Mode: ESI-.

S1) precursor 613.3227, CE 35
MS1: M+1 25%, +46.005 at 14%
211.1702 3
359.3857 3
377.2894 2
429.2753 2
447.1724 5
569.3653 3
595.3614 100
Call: Ion formula probably C31H49O12-. A better scan would help confirm this. Some main peaks are unassigned, so the spectrum may be mixed. Observed at 4229 s.

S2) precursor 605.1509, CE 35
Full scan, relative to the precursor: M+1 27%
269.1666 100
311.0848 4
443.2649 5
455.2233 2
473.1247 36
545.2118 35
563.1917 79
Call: Ion formula probably C28H29O15-. A better scan would help confirm this. Some main peaks are unassigned, so the spectrum may be mixed. Observed at 4254 s.

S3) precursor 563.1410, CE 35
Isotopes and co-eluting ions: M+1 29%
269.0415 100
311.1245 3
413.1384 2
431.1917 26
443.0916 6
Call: Composition C26H27O14-; not identified further. A better scan would help confirm this. Observed at 4260 s.

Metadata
Listed for the study as a whole: Petroselinum crispum, blank sample
Acquired on: LTQ-FT (Thermo Fisher Scientific)
Sample: tissue: shoot; organism: Petroselinum crispum; treatment: greenhouse grown, 34S labeled; cultivar: Paramount
Project: LC-MS analysis of parsley
Repository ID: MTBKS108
